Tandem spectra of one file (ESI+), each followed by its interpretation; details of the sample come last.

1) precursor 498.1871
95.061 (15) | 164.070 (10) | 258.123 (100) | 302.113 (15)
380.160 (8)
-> Tentative formulas, best first: C25H28N3O8+ (score 0.57, explains 100%). The first would be C25H27N3O8 as [M+H]+. Under C25H28N3O8+: fragments: 380.160 C21H22N3O4+, 302.113 C15H16N3O4+, 258.123 C14H16N3O2+, 164.070 C9H10NO2+, 95.061 C5H7N2+. RT 277 s.

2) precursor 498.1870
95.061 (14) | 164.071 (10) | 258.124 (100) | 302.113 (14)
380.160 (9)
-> Best ion formula, uncertain: C25H28N3O8+. Another ion of the same compound would help confirm this. RT 278 s.
Peaks: 380.160 C21H22N3O4+; 302.113 C15H16N3O4+; 258.124 C14H16N3O2+; 164.071 C9H10NO2+; 95.061 C5H7N2+

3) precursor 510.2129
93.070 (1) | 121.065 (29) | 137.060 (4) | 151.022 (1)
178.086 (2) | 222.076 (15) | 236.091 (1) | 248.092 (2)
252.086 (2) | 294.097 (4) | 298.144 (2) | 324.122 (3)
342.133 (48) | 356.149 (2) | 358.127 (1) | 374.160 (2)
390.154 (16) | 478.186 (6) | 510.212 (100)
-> Best ion formula, uncertain: C28H32NO8+. A better scan would help confirm this. RT 279 s.
Chance of each structure for C28H31NO8 [M+H]+: Erythro-canabisine H, COc1cc(C(O)C(CO)Oc2ccc(C=CC(=O)NCCc3ccc(O)cc3)cc2OC)ccc1O: 0.40; other: 0.60
Peaks: 510.212 C28H32NO8+ (precursor); 478.186 C27H28NO7+; 390.154 C20H24NO7+; 374.160 C20H24NO6+; 356.149 C20H22NO5+; 342.133 C19H20NO5+; 324.122 C19H18NO4+; 294.097 C14H16NO6+; 222.076 C11H12NO4+; 121.065 C8H9O+

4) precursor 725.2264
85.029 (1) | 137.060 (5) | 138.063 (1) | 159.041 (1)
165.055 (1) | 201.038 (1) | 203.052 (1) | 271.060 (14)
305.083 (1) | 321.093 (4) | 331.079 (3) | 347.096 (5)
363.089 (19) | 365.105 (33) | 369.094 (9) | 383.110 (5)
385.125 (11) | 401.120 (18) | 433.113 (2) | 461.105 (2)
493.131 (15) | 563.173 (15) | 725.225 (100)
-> Tentatively CC=C1C(OC2OC(CO)C(O)C(O)C2O)OC=C(C(=O)OC)C1CC(=O)OCCc1ccc(O)c(OC2OC(CO)C(O)C(O)C2O)c1 or a related isomer (C31H42O18, [M+Na]+). Class: Prenol lipids. RT 279 s.
Chance of each structure for C31H42O18 [M+Na]+: CC=C1C(OC2OC(CO)C(O)C(O)C2O)OC=C(C(=O)OC)C1CC(=O)OCCc1ccc(O)c(OC2OC(CO)C(O)C(O)C2O)c1: 0.04; C=CC1C(OC2OC(CO)C(O)C(O)C2O)OC=C(C(=O)OC)C1CC(=O)OCCc1ccc(OC2OC(CO)C(O)C(O)C2O)c(O)c1: 0.04; CC=C1C(OC2OC(COC3OC(CO)C(O)C(O)C3O)C(O)C(O)C2O)OC=C(C(=O)OC)C1CC(=O)OCCc1ccc(O)c(O)c1 (in silico): 0.04; other: 0.88
Peaks: 725.225 C31H42NaO18+ (precursor); 563.173 C25H32NaO13+; 493.131 C21H26NaO12+; 461.105 C20H22NaO11+; 433.113 C21H21O10+; 401.120 C19H22NaO8+; 385.125 C19H22NaO7+; 383.110 C19H20NaO7+; 369.094 C18H18NaO7+; 365.105 C12H22NaO11+; 363.089 C12H20NaO11+; 347.096 C12H20NaO10+; 331.079 C15H16NaO7+; 321.093 C14H18NaO7+; 271.060 C15H11O5+; 165.055 C9H9O3+

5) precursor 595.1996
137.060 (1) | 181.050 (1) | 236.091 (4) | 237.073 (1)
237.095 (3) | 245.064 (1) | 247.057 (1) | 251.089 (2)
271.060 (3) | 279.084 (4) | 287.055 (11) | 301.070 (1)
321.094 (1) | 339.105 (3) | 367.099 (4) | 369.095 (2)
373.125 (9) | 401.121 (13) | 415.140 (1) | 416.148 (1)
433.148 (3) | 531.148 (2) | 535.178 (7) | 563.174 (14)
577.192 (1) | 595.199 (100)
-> Ion C26H36NaO14+, likely [M+Na]+ of C26H36O14; structure open. A better scan would help confirm this. RT 279 s.
Peaks: 595.199 C26H36NaO14+ (precursor); 563.174 C25H32NaO13+; 535.178 C24H32NaO12+; 433.148 C22H25O9+; 401.121 C19H22NaO8+; 373.125 C18H22NaO7+; 369.095 C18H18NaO7+; 367.099 C15H20NaO9+; 339.105 C14H20NaO8+; 301.070 C16H13O6+; 287.055 C15H11O6+; 279.084 C12H16NaO6+; 271.060 C15H11O5+; 251.089 C11H16NaO5+; 245.064 C8H14NaO7+; 237.073 C10H14NaO5+; 181.050 C9H9O4+

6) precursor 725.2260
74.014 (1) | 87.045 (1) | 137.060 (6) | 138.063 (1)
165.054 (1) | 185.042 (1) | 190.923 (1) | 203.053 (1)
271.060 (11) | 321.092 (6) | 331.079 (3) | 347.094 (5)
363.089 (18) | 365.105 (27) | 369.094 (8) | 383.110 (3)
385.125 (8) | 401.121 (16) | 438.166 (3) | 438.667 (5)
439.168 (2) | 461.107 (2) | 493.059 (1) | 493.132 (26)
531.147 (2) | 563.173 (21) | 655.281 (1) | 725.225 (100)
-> Tentatively CC=C1C(OC2OC(CO)C(O)C(O)C2O)OC=C(C(=O)OC)C1CC(=O)OCCc1ccc(O)c(OC2OC(CO)C(O)C(O)C2O)c1 or a related isomer (C31H42O18, [M+Na]+). Class: Prenol lipids. RT 280 s.
Chance of each structure for C31H42O18 [M+Na]+: CC=C1C(OC2OC(CO)C(O)C(O)C2O)OC=C(C(=O)OC)C1CC(=O)OCCc1ccc(O)c(OC2OC(CO)C(O)C(O)C2O)c1: 0.04; C=CC1C(OC2OC(CO)C(O)C(O)C2O)OC=C(C(=O)OC)C1CC(=O)OCCc1ccc(OC2OC(CO)C(O)C(O)C2O)c(O)c1: 0.04; CC=C1C(OC2OC(COC3OC(CO)C(O)C(O)C3O)C(O)C(O)C2O)OC=C(C(=O)OC)C1CC(=O)OCCc1ccc(O)c(O)c1 (in silico): 0.04; other: 0.88
Peaks: 725.225 C31H42NaO18+ (precursor); 563.173 C25H32NaO13+; 531.147 C24H28NaO12+; 493.132 C21H26NaO12+; 493.059 C19H18NaO14+; 461.107 C22H21O11+; 438.166 C23H27NaO7+•; 401.121 C19H22NaO8+; 385.125 C19H22NaO7+; 383.110 C19H20NaO7+; 369.094 C18H18NaO7+; 365.105 C12H22NaO11+; 363.089 C12H20NaO11+; 347.094 C12H20NaO10+; 331.079 C15H16NaO7+; 271.060 C15H11O5+; 87.045 C4H7O2+

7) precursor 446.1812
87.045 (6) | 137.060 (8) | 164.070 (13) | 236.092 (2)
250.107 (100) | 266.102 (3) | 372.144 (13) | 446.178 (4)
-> Best ion formula, uncertain: C23H28NO8+. RT 280 s.
Peaks: 446.178 C23H28NO8+ (precursor); 372.144 C20H22NO6+; 250.107 C13H16NO4+; 164.070 C9H10NO2+; 87.045 C4H7O2+

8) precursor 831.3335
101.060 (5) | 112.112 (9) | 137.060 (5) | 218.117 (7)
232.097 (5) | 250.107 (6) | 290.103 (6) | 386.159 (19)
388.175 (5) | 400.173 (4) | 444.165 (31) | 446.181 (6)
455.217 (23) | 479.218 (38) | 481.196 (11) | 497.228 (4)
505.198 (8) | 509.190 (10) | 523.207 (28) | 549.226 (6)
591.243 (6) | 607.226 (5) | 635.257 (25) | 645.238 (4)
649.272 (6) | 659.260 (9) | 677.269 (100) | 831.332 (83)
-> By mass alone: 112.112 C7H14N+, 101.060 C5H9O2+. RT 281 s.

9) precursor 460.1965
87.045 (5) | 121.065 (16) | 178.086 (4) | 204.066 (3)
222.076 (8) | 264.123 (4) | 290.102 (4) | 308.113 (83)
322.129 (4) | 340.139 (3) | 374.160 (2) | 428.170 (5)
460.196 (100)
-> Best ion formula, uncertain: C24H30NO8+. Another ion of the same compound would help confirm this. RT 283 s.
Peaks: 460.196 C24H30NO8+ (precursor); 428.170 C23H26NO7+; 322.129 C16H20NO6+; 308.113 C15H18NO6+; 290.102 C15H16NO5+; 264.123 C14H18NO4+; 222.076 C11H12NO4+; 178.086 C10H12NO2+; 121.065 C8H9O+; 87.045 C4H7O2+

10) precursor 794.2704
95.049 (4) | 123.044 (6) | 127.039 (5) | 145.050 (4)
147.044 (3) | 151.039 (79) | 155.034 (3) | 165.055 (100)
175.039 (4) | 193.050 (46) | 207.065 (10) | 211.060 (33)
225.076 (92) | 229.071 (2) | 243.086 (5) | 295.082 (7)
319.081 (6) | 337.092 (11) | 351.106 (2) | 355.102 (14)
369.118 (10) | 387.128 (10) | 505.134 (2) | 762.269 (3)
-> Ion C33H48NO21+, likely [M+NH4]+ of C33H44O21; structure open. RT 284 s.
Peaks: 387.128 C17H23O10+; 369.118 C17H21O9+; 355.102 C16H19O9+; 337.092 C16H17O8+; 319.081 C16H15O7+; 295.082 C14H15O7+; 243.086 C11H15O6+; 225.076 C11H13O5+; 211.060 C10H11O5+; 207.065 C11H11O4+; 193.050 C10H9O4+; 175.039 C10H7O3+; 165.055 C9H9O3+; 151.039 C8H7O3+; 127.039 C6H7O3+; 123.044 C7H7O2+; 95.049 C6H7O+

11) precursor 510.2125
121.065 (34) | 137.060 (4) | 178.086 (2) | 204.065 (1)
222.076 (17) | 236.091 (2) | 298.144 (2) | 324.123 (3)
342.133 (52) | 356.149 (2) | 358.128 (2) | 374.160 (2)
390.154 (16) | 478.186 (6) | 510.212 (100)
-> Tentatively Erythro-canabisine H, COc1cc(C(O)C(CO)Oc2ccc(C=CC(=O)NCCc3ccc(O)cc3)cc2OC)ccc1O (C28H31NO8, [M+H]+). A better scan would help confirm this. RT 287 s.
Chance of each structure for C28H31NO8 [M+H]+: Erythro-canabisine H, COc1cc(C(O)C(CO)Oc2ccc(C=CC(=O)NCCc3ccc(O)cc3)cc2OC)ccc1O: 0.56; other: 0.44
Peaks: 510.212 C28H32NO8+ (precursor); 478.186 C27H28NO7+; 390.154 C20H24NO7+; 374.160 C20H24NO6+; 356.149 C20H22NO5+; 342.133 C19H20NO5+; 324.123 C19H18NO4+; 222.076 C11H12NO4+; 178.086 C10H12NO2+; 121.065 C8H9O+

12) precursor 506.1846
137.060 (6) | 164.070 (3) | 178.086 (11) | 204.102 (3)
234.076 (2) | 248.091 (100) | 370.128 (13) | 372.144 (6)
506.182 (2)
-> Tentative formulas, best first: C25H32NO8S+ (score 0.88, explains 100%). Under C25H32NO8S+: peaks explained: 372.144 C20H22NO6+, 370.128 C20H20NO6+, 248.091 C13H14NO4+, 178.086 C10H12NO2+. RT 288 s.

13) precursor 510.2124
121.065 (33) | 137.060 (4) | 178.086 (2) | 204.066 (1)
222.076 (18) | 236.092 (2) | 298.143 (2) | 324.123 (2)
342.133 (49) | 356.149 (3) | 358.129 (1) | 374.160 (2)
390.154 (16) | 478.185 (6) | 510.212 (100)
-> Best ion formula, uncertain: C28H32NO8+. Another ion of the same compound would help confirm this. RT 288 s.
Peaks: 510.212 C28H32NO8+ (precursor); 478.185 C27H28NO7+; 390.154 C20H24NO7+; 356.149 C20H22NO5+; 342.133 C19H20NO5+; 324.123 C19H18NO4+; 222.076 C11H12NO4+; 178.086 C10H12NO2+; 121.065 C8H9O+

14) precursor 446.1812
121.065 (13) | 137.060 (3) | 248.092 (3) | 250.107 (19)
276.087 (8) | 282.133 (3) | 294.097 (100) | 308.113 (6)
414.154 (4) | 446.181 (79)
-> Best ion formula, uncertain: C23H28NO8+. A better scan would help confirm this. RT 288 s.
Peaks: 446.181 C23H28NO8+ (precursor); 308.113 C15H18NO6+; 294.097 C14H16NO6+; 276.087 C14H14NO5+; 250.107 C13H16NO4+; 121.065 C8H9O+

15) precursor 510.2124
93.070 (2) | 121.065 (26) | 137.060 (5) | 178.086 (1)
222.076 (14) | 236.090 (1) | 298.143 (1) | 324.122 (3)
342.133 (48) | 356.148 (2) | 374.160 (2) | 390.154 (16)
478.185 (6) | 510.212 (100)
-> Tentative formulas, best first: C28H32NO8+ (score 0.80, explains 82%). The first would be C28H31NO8 as [M+H]+. Under C28H32NO8+: fragment formulas: 478.185 C27H28NO7+, 390.154 C20H24NO7+, 342.133 C19H20NO5+, 324.122 C19H18NO4+, 222.076 C11H12NO4+, 121.065 C8H9O+. Mass differences fit CH4O to 478.185. RT 289 s.

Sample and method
Source: Olea europaea
Instrument: Orbitrap Fusion
Setting: botanical garden, adult live plants
Material: leaf
Project: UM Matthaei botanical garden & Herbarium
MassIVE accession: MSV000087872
